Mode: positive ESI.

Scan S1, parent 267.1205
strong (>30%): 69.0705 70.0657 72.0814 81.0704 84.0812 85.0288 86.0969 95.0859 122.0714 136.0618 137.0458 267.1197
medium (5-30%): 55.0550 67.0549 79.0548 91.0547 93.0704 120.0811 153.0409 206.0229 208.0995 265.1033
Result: Fragments with one fitting formula: 122.0714 C6H8N3+, 120.0811 C8H10N+, 95.0859 C7H11+, 93.0704 C7H9+, 91.0547 C7H7+, 86.0969 C5H12N+, 85.0288 C4H5O2+, 84.0812 C5H10N+, 81.0704 C6H9+, 79.0548 C6H7+, 72.0814 C4H10N+, 70.0657 C4H8N+, 69.0705 C5H9+, 67.0549 C5H7+, 55.0550 C4H7+. No formula scored well. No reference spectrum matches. Retention 2.0 min.

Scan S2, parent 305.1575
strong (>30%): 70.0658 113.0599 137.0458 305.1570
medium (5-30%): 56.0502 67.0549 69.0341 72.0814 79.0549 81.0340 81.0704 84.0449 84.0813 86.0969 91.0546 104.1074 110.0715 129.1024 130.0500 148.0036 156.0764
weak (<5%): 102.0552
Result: Fragments with one fitting formula: 156.0764 C6H10N3O2+, 130.0500 C5H8NO3+, 110.0715 C5H8N3+, 104.1074 C5H14NO+, 102.0552 C4H8NO2+, 91.0546 C7H7+, 86.0969 C5H12N+, 84.0813 C5H10N+, 84.0449 C4H6NO+, 81.0704 C6H9+, 81.0340 C5H5O+, 79.0549 C6H7+, 72.0814 C4H10N+, 70.0658 C4H8N+, 69.0341 C4H5O+, 67.0549 C5H7+, 56.0502 C3H6N+. No formula scored well. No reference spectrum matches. Retention 2.0 min.

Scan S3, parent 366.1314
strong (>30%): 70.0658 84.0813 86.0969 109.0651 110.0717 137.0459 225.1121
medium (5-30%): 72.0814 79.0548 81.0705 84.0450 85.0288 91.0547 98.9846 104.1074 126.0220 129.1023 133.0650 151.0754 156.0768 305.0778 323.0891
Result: Fragments with one fitting formula: 156.0768 C6H10N3O2+, 109.0651 C7H9O+, 104.1074 C5H14NO+, 91.0547 C7H7+, 86.0969 C5H12N+, 85.0288 C4H5O2+, 84.0813 C5H10N+, 84.0450 C4H6NO+, 81.0705 C6H9+, 79.0548 C6H7+, 72.0814 C4H10N+, 70.0658 C4H8N+. No formula scored well. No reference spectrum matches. Retention 2.0 min.

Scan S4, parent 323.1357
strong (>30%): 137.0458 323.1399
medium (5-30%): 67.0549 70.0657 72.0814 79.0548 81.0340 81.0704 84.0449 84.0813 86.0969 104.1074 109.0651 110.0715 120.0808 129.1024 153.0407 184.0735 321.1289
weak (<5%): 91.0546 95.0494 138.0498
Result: Fragments with one fitting formula: 120.0808 C8H10N+, 110.0715 C5H8N3+, 109.0651 C7H9O+, 104.1074 C5H14NO+, 86.0969 C5H12N+, 84.0813 C5H10N+, 84.0449 C4H6NO+, 81.0704 C6H9+, 81.0340 C5H5O+, 79.0548 C6H7+, 72.0814 C4H10N+, 70.0657 C4H8N+, 67.0549 C5H7+. Candidate ion formulas, none certain: C17H18F3N2O+ (85% of fragment height). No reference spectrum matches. Retention 2.1 min.

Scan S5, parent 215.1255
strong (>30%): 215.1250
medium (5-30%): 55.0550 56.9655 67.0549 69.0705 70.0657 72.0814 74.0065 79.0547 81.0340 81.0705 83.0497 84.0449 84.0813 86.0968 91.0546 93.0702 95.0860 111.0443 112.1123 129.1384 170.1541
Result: Fragments with one fitting formula: 112.1123 C7H14N+, 86.0968 C5H12N+, 84.0813 C5H10N+, 72.0814 C4H10N+, 70.0657 C4H8N+. No formula scored well. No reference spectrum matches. Retention 2.0 min.

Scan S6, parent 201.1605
strong (>30%): 128.9508 201.1598 [precursor]
medium (5-30%): 55.0550 [C4H7+] 55.9351 67.0548 [C5H7+] 69.0705 [C5H9+] 70.0657 [C4H8N+] 72.0814 [C4H10N+] 79.0548 [C6H7+] 81.0704 [C6H9+] 84.0812 [C5H10N+] 86.0970 [C5H12N+] 88.0397 [C3H6NO2+] 91.0546 [C7H7+] 95.0859 [C7H11+] 112.1122 [C7H14N+ (loss of C3H7NO2)] 129.1387 [C7H17N2+ (loss of C3H4O2)] 135.9453 156.1381 [C9H18NO+ (loss of CH3NO)] 158.9607 165.1386 [C10H17N2+ (loss of 2 H2O)] 183.1491 [C10H19N2O+ (loss of H2O)]
Result: Best ion formula, uncertain: C10H21N2O2+. This spectrum alone may not be enough to confirm it. Retention 2.2 min.

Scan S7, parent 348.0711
strong (>30%): 70.0657 [C4H8N+] 136.0618
medium (5-30%): 72.0814 [C4H10N+] 84.0449 [C4H6NO+] 84.0813 [C5H10N+] 85.0289 [C4H5O2+] 86.0969 [C5H12N+] 97.0288 [C5H5O2+] 110.0716 [C5H8N3+] 120.0810 [C8H10N+] 129.1023 [C6H13N2O+] 137.0460 [C5H5N4O+] 348.0692 [precursor]
weak (<5%): 56.0502 79.0548 81.0342 81.0705 91.0545 104.1073 137.0663 184.0733 346.2220
Result: [M+H]+ of C10H14N5O7P, probably adenosine 5'-monophosphate, Nc1ncnc2c1ncn2C1OC(COP(=O)(O)O)C(O)C1O. Retention 2.1 min.
Structure candidates for C10H14N5O7P [M+H]+, most likely first: adenosine 5'-monophosphate, Nc1ncnc2c1ncn2C1OC(COP(=O)(O)O)C(O)C1O 0.76; 2'-Adenylic acid, Nc1ncnc2c1ncn2C1OC(CO)C(O)C1OP(=O)(O)O 0.03; none of these 0.21

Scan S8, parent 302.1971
strong (>30%): 81.0704 [C6H9+] 99.0808 [C6H11O+] 123.0529 302.1957 [precursor]
medium (5-30%): 55.0550 [C4H7+] 60.0815 [C3H10N+] 70.0657 [C4H8N+] 72.0814 [C4H10N+] 76.0398 [C2H6NO2+] 79.0548 [C6H7+] 84.0449 [C4H6NO+] 84.0812 [C5H10N+] 85.0289 [C4H5O2+] 85.0652 [C5H9O+] 86.0969 [C5H12N+] 102.0917 [C5H12NO+] 104.1072 [C5H14NO+] 113.0599 [C6H9O2+] 137.0458 [C4H9O5+] 137.0687 148.0039 180.0743
Result: Best ion formula, uncertain: C15H28NO5+. This scan alone may not settle the call. Retention 2.2 min.
Structure candidates for C15H27NO5 [M+H]+, most likely first: CC1CCCC(CC(=O)OC(CC(=O)[O-])C[N+](C)(C)C)O1 (in silico) 0.09; none of these 0.91

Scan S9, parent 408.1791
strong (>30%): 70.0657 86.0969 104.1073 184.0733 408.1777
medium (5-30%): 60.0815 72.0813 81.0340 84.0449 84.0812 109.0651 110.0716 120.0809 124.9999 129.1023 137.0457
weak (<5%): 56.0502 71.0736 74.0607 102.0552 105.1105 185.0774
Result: Fragments with one fitting formula: 120.0809 C8H10N+, 110.0716 C5H8N3+, 109.0651 C7H9O+, 104.1073 C5H14NO+, 86.0969 C5H12N+, 84.0812 C5H10N+, 84.0449 C4H6NO+, 81.0340 C5H5O+, 72.0813 C4H10N+, 70.0657 C4H8N+, 60.0815 C3H10N+. No formula scored well. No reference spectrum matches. Retention 2.1 min.

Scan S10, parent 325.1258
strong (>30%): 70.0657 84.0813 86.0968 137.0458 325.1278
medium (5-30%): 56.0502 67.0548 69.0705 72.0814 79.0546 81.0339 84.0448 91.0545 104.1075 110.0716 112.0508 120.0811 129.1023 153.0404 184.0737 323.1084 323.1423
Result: Fragments with one fitting formula: 120.0811 C8H10N+, 112.0508 C4H6N3O+, 110.0716 C5H8N3+, 104.1075 C5H14NO+, 91.0545 C7H7+, 86.0968 C5H12N+, 84.0813 C5H10N+, 84.0448 C4H6NO+, 81.0339 C5H5O+, 79.0546 C6H7+, 72.0814 C4H10N+, 70.0657 C4H8N+, 69.0705 C5H9+, 67.0548 C5H7+, 56.0502 C3H6N+. Candidate ion formulas, none certain: C12H17N6O5+ (91% of fragment height). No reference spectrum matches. Retention 2.0 min.

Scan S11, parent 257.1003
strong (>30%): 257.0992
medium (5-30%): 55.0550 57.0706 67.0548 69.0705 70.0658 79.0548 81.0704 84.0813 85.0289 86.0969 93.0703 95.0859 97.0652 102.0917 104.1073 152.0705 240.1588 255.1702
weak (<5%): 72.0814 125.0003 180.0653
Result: Fragments with one fitting formula: 104.1073 C5H14NO+, 102.0917 C5H12NO+, 97.0652 C6H9O+, 95.0859 C7H11+, 93.0703 C7H9+, 86.0969 C5H12N+, 85.0289 C4H5O2+, 84.0813 C5H10N+, 81.0704 C6H9+, 79.0548 C6H7+, 72.0814 C4H10N+, 70.0658 C4H8N+, 69.0705 C5H9+, 67.0548 C5H7+, 57.0706 C4H9+, 55.0550 C4H7+. No formula scored well. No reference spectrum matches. Retention 2.1 min.

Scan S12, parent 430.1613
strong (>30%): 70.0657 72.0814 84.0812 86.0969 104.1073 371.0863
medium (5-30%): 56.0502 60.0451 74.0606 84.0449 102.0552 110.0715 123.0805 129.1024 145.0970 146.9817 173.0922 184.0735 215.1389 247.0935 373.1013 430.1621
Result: Fragments with one fitting formula: 173.0922 C7H13N2O3+, 145.0970 C6H13N2O2+, 110.0715 C5H8N3+, 104.1073 C5H14NO+, 102.0552 C4H8NO2+, 86.0969 C5H12N+, 84.0812 C5H10N+, 84.0449 C4H6NO+, 74.0606 C3H8NO+, 72.0814 C4H10N+, 70.0657 C4H8N+, 60.0451 C2H6NO+, 56.0502 C3H6N+. No formula scored well. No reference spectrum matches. Retention 2.1 min.

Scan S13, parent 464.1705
strong (>30%): 70.0657 [C4H8N+] 84.0448 [C4H6NO+] 84.0812 [C5H10N+] 86.0969 [C5H12N+] 97.0651 [C6H9O+] 110.0715 [C5H8N3+] 125.0598 [C7H9O2+]
medium (5-30%): 72.0814 [C4H10N+] 74.0606 [C3H8NO+] 76.0221 [C2H6NS+] 102.0553 [C4H8NO2+] 104.1073 [C5H14NO+] 115.0214 [C5H7OS+] 120.0809 [C8H10N+] 129.1023 [C6H13N2O+] 156.0766 [C6H10N3O2+] 157.0318 [C7H9O2S+] 157.0862 [C8H13O3+] 179.0483 184.0733 189.0579 317.1161 [C13H21N2O5S+]
Result: Best ion formula, uncertain: C18H30N3O9S+. Retention 2.1 min.

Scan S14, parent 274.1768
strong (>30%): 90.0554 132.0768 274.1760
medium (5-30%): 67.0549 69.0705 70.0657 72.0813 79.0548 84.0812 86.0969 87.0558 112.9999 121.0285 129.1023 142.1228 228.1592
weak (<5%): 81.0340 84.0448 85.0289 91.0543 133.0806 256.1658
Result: Candidate ion formulas, none certain: C12H24N3O4+ (93% of fragment height). The first would be C12H23N3O4 as [M+H]+. Under C12H24N3O4+: assigned ions: 256.1658 C12H22N3O3+, 142.1228 C8H16NO+, 132.0768 C4H10N3O2+, 129.1023 C6H13N2O+, 121.0285 C7H5O2+, 91.0543 C7H7+, 90.0554 C3H8NO2+, 87.0558 C3H7N2O+, 86.0969 C5H12N+, 85.0289 C4H5O2+, 84.0812 C5H10N+, 84.0448 C4H6NO+, 81.0340 C5H5O+, 79.0548 C6H7+, 72.0813 C4H10N+, 70.0657 C4H8N+, 69.0705 C5H9+, 67.0549 C5H7+. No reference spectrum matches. Retention 2.1 min.

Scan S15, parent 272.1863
strong (>30%): 58.0658 [C3H8N+] 70.0657 [C4H8N+] 81.0704 [C6H9+] 84.0812 [C5H10N+] 132.0767 272.1854 [precursor]
medium (5-30%): 67.0549 [C5H7+] 69.0704 [C5H9+] 72.0814 [C4H10N+] 79.0548 [C6H7+] 81.0340 [C5H5O+] 84.0449 [C4H6NO+] 86.0969 [C5H12N+] 90.0554 [C3H8NO2+] 91.0546 [C7H7+] 93.0701 [C7H9+] 95.0859 [C7H11+] 105.0701 [C8H9+] 123.1168 [C9H15+] 129.1024 130.0500 [C5H8NO3+] 228.1590 [C12H22NO3+ (loss of C2H4O)]
Result: Best ion formula, uncertain: C14H26NO4+. Retention 2.1 min.

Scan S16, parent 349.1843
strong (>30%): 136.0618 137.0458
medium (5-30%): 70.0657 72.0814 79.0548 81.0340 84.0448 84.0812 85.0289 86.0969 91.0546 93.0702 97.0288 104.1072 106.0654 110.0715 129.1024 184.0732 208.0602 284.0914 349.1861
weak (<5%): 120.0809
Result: Fragments with one fitting formula: 110.0715 C5H8N3+, 106.0654 C7H8N+, 104.1072 C5H14NO+, 97.0288 C5H5O2+, 93.0702 C7H9+, 91.0546 C7H7+, 86.0969 C5H12N+, 85.0289 C4H5O2+, 84.0812 C5H10N+, 84.0448 C4H6NO+, 81.0340 C5H5O+, 79.0548 C6H7+, 72.0814 C4H10N+, 70.0657 C4H8N+. No formula scored well. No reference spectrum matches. Retention 2.2 min.

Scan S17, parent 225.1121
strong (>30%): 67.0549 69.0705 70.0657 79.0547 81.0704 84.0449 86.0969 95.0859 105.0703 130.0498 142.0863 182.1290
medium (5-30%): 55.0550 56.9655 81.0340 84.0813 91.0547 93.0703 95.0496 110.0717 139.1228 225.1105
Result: Losses from the precursor: C5H8O4 to 93.0703, C6H10O4 to 79.0547. Fragments with one fitting formula: 105.0703 C8H9+, 95.0859 C7H11+, 95.0496 C6H7O+, 93.0703 C7H9+, 91.0547 C7H7+, 86.0969 C5H12N+, 84.0813 C5H10N+, 81.0704 C6H9+, 81.0340 C5H5O+, 79.0547 C6H7+, 70.0657 C4H8N+, 69.0705 C5H9+, 67.0549 C5H7+, 55.0550 C4H7+. No formula scored well. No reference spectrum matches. Retention 2.0 min.

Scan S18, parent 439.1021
strong (>30%): 70.0657 [C4H8N+] 84.0812 [C5H10N+] 86.0969 [C5H12N+] 104.1073 [C5H14NO+] 110.0715 [C5H8N3+] 184.0733 439.1004 [precursor]
medium (5-30%): 72.0814 [C4H10N+] 74.0606 [C3H8NO+] 81.0340 [C5H5O+] 84.0449 [C4H6NO+] 98.9845 [H4O4P+] 102.0553 [C4H8NO2+] 120.0809 [C8H10N+] 124.9999 [C2H6O4P+] 129.1023 [C6H13N2O+] 136.0616 [C4H10NO4+] 137.0459 [C5H5N4O+] 156.0767 [C6H10N3O2+] 172.0869 [C10H10N3+] 243.0873 341.1241 [C17H17N4O4+ (loss of H3PO4)]
Result: Best ion formula, uncertain: C17H20N4O8P+. Retention 2.1 min.
Structure candidates for C17H19N4O8P [M+H]+, most likely first: Cc1cc2nc3c(O)nc(=O)nc-3n(CC(O)C(O)C3COP(=O)(O)O3)c2cc1C 0.48; none of these 0.52

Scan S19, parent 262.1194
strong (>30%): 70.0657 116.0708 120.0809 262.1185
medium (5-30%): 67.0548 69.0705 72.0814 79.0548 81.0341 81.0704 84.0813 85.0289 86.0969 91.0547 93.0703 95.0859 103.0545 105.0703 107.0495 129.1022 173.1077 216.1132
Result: Candidate ion formulas, none certain: C13H16N3O3+ (100% of fragment height). The first would be C13H15N3O3 as [M+H]+. Under C13H16N3O3+: assigned ions: 216.1132 C12H14N3O+, 173.1077 C11H13N2+, 120.0809 C8H10N+, 116.0708 C5H10NO2+, 107.0495 C7H7O+, 105.0703 C8H9+, 103.0545 C8H7+, 95.0859 C7H11+, 93.0703 C7H9+, 91.0547 C7H7+, 86.0969 C5H12N+, 85.0289 C4H5O2+, 84.0813 C5H10N+, 81.0704 C6H9+, 81.0341 C5H5O+, 79.0548 C6H7+, 72.0814 C4H10N+, 70.0657 C4H8N+, 69.0705 C5H9+, 67.0548 C5H7+. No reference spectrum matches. Retention 2.1 min.

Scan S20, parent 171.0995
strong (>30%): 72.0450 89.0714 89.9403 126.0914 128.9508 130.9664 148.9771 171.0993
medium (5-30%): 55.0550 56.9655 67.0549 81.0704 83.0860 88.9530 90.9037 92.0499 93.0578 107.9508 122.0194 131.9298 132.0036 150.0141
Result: Best ion formula, uncertain: C12H12N+. The selected precursor is its M+1 isotope peak. Retention 2.0 min.

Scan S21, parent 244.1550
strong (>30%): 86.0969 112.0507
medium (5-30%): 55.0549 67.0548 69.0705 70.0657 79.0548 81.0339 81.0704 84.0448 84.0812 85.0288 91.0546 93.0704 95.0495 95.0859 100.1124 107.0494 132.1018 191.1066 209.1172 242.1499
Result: Fragments with one fitting formula: 100.1124 C6H14N+, 95.0859 C7H11+, 95.0495 C6H7O+, 93.0704 C7H9+, 86.0969 C5H12N+, 85.0288 C4H5O2+, 84.0812 C5H10N+, 84.0448 C4H6NO+, 81.0704 C6H9+, 81.0339 C5H5O+, 79.0548 C6H7+, 70.0657 C4H8N+, 69.0705 C5H9+, 67.0548 C5H7+, 55.0549 C4H7+. No formula scored well. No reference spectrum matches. Retention 2.2 min.

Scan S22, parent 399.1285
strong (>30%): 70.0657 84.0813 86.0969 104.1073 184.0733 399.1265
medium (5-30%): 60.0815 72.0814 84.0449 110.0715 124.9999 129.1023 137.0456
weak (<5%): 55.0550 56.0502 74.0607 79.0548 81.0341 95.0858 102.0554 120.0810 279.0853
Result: Fragments with one fitting formula: 120.0810 C8H10N+, 110.0715 C5H8N3+, 104.1073 C5H14NO+, 102.0554 C4H8NO2+, 95.0858 C7H11+, 86.0969 C5H12N+, 84.0813 C5H10N+, 84.0449 C4H6NO+, 81.0341 C5H5O+, 79.0548 C6H7+, 74.0607 C3H8NO+, 72.0814 C4H10N+, 70.0657 C4H8N+, 60.0815 C3H10N+, 56.0502 C3H6N+, 55.0550 C4H7+. Candidate ion formulas, none certain: C19H19N4O6+ (95% of fragment height). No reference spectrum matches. Retention 2.1 min.

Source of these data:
Organism or sample type: Mus musculus
Instrument: Q Exactive
Preparation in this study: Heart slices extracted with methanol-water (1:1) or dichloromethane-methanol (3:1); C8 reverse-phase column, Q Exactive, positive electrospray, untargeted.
Treatment: vehicle
Extract: methanol-water (1:1)
Material: heart slices
Method: C8 column, positive mode, Q Exactive
Latitude and longitude as deposited: 35.19 N, 97.44 W
Title: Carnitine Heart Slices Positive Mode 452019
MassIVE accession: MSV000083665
